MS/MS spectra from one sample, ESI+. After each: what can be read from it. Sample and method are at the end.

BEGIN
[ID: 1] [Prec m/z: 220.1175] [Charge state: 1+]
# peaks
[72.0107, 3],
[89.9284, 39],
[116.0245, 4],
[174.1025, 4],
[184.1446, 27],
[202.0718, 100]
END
Tentative composition C9H18NO5+. A better scan would help confirm this. Some main peaks are unassigned, so the spectrum may be mixed. RT = 29.8 min Collision energy 35.

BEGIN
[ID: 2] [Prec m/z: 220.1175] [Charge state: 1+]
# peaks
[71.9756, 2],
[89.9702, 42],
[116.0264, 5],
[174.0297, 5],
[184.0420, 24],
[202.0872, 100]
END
Tentative composition C9H18NO5+. A better scan would help confirm this. Some main peaks are unassigned, so the spectrum may be mixed. RT = 29.9 min Collision energy 35.

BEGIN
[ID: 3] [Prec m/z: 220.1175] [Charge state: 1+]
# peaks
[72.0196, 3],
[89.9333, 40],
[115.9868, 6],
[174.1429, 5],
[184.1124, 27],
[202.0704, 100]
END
Tentative composition C9H18NO5+. A better scan would help confirm this. Some main peaks are unassigned, so the spectrum may be mixed. RT = 29.9 min Collision energy 35.

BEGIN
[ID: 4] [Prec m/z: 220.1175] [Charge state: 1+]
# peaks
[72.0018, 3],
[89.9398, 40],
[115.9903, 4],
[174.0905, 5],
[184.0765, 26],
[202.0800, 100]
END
Tentative composition C9H18NO5+. A better scan would help confirm this. Some main peaks are unassigned, so the spectrum may be mixed. RT = 29.9 min Collision energy 35.

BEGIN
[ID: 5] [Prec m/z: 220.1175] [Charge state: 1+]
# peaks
[72.0629, 3],
[89.9659, 42],
[115.9434, 5],
[174.0755, 4] [C7H12NO4+ (loss of C2H6O)],
[184.0739, 28] [C9H12O4+•],
[202.0827, 100]
END
Tentative composition C9H18NO5+. RT = 30.0 min Collision energy 35.
Chance of each structure for C9H17NO5 [M+H]+: pantothenic acid, CC(C)(CO)C(O)C(=O)NCCC(=O)O (0.10); none of these (0.90)

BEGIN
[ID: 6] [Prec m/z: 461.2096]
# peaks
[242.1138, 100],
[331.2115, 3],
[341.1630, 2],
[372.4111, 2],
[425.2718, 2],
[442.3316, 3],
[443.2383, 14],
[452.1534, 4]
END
Unknown. RT = 30.0 min Collision energy 35.

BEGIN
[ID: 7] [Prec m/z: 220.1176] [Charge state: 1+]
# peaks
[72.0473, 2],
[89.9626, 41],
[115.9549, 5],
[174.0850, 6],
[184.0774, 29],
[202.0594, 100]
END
Tentative composition C9H18NO5+. A better scan would help confirm this. Some main peaks are unassigned, so the spectrum may be mixed. RT = 30.0 min Collision energy 35.

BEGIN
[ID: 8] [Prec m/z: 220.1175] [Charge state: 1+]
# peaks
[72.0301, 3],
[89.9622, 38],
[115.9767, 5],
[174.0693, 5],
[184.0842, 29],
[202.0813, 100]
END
Tentative composition C9H18NO5+. Some main peaks are unassigned, so the spectrum may be mixed. RT = 30.0 min Collision energy 35.

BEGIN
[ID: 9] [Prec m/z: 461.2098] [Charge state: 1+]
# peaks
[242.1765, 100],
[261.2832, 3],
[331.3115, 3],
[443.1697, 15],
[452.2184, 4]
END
No confident match or formula. RT = 30.0 min Collision energy 35.

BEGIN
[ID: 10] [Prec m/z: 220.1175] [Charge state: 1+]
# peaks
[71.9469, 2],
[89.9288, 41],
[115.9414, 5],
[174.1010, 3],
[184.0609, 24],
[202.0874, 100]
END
Tentative composition C9H18NO5+. Some main peaks are unassigned, so the spectrum may be mixed. RT = 30.1 min Collision energy 35.

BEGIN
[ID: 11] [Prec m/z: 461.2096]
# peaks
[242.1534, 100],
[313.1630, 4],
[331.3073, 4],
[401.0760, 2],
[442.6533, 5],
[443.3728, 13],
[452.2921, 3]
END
Unassigned. RT = 30.1 min Collision energy 35.

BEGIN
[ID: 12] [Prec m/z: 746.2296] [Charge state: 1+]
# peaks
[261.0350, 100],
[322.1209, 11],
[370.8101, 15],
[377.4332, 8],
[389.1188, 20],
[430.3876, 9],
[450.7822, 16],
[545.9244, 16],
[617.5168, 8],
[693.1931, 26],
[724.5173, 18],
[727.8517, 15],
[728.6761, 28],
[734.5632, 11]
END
No annotation. RT = 30.1 min Collision energy 35.

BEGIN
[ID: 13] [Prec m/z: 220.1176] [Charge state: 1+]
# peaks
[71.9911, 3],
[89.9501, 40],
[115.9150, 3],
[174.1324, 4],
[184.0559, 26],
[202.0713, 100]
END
Tentative composition C9H18NO5+. A better scan would help confirm this. Some main peaks are unassigned, so the spectrum may be mixed. RT = 30.1 min Collision energy 35.

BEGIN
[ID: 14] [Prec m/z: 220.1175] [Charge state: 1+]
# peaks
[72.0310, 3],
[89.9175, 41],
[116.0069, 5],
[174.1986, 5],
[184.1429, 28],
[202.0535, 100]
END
Tentative composition C9H18NO5+. Some main peaks are unassigned, so the spectrum may be mixed. RT = 30.2 min Collision energy 35.

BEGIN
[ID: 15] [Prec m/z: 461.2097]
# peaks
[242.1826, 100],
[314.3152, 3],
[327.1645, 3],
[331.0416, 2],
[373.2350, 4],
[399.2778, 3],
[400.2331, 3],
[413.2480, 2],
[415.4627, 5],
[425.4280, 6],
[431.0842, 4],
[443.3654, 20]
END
Unknown. RT = 30.2 min Collision energy 35.

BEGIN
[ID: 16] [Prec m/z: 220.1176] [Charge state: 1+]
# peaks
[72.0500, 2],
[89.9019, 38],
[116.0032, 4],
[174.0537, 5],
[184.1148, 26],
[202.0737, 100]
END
Tentative composition C9H18NO5+. A better scan would help confirm this. Some main peaks are unassigned, so the spectrum may be mixed. RT = 30.2 min Collision energy 35.

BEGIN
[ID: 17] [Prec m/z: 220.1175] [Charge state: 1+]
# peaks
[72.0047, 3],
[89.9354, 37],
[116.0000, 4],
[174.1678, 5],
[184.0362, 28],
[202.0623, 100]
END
Tentative composition C9H18NO5+. A better scan would help confirm this. Some main peaks are unassigned, so the spectrum may be mixed. RT = 30.2 min Collision energy 35.

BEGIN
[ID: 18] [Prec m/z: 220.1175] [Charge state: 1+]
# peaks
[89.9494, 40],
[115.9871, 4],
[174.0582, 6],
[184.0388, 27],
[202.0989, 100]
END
Tentative composition C9H18NO5+. Some main peaks are unassigned, so the spectrum may be mixed. RT = 30.3 min Collision energy 35.

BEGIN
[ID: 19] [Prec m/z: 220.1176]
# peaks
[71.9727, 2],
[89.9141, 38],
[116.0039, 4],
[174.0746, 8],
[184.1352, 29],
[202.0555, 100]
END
Tentative composition C9H18NO5+. Some main peaks are unassigned, so the spectrum may be mixed. RT = 30.4 min Collision energy 35.

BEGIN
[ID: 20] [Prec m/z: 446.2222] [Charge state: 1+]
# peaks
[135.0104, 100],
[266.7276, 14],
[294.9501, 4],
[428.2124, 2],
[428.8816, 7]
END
Unknown. RT = 31.2 min Collision energy 35.

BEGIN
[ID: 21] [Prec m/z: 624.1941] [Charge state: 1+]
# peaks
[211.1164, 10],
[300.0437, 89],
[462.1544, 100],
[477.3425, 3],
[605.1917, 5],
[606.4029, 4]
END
Candidate ion formulas, none certain: C32H31N3NaO9+, score 0.26. RT = 31.4 min Collision energy 35.

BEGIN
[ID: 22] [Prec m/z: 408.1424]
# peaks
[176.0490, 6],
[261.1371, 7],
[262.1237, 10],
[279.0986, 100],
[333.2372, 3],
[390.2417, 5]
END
Candidate ion formulas, none certain: C21H21F3NO4+, score 0.12. RT = 31.5 min Collision energy 35.

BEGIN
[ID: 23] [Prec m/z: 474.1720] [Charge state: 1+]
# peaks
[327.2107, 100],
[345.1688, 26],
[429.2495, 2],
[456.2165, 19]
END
Candidate ion formulas, none certain: C26H27F3NO2S+, score 0.21. RT = 31.8 min Collision energy 35.

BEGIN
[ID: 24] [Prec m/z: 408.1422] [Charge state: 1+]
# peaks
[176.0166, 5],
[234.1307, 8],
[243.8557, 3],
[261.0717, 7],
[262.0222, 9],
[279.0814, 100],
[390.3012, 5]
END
Candidate ion formulas, none certain: C21H21F3NO4+, score 0.12. RT = 31.8 min Collision energy 35.

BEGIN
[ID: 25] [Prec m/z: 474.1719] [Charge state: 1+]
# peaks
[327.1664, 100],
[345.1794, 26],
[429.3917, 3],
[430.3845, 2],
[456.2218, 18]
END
Candidate ion formulas, none certain: C22H29NNaO9+, score 0.13. RT = 31.9 min Collision energy 35.

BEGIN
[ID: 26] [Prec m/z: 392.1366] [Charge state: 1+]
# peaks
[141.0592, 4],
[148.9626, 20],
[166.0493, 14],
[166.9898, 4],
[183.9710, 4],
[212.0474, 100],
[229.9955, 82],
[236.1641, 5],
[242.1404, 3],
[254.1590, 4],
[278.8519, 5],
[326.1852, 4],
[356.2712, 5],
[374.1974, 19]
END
Candidate ion formulas, none certain: C18H23N3O5P+, score 0.11. RT = 32.1 min Collision energy 35.

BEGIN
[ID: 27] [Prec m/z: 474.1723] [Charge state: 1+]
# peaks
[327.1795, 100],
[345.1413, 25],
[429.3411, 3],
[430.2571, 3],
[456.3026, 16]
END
Candidate ion formulas, none certain: C22H29NNaO9+, score 0.21. RT = 32.1 min Collision energy 35.

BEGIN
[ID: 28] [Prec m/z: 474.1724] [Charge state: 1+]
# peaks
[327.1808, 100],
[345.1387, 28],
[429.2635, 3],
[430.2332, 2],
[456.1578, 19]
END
Candidate ion formulas, none certain: C22H29NNaO9+, score 0.55; C17H33NO12P+, score 0.26; C19H28N3O11+, score 0.10. Top candidate: [M+Na]+ of C22H29NO9. RT = 32.1 min Collision energy 35.

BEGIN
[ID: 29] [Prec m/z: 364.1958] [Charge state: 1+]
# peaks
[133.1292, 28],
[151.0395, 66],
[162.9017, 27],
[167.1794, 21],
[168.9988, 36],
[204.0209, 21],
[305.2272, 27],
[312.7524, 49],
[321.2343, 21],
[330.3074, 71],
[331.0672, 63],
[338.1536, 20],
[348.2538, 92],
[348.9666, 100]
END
Fragments with one fitting formula: 167.1794 C12H23+. RT = 32.3 min Collision energy 35.

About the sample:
Listed for the study as a whole: Petroselinum crispum, blank sample
Instrument: LTQ-FT (Thermo Fisher Scientific)
Sample: cultivar: Paramount; organism: Petroselinum crispum; tissue: root
Dataset: LC-MS analysis of parsley
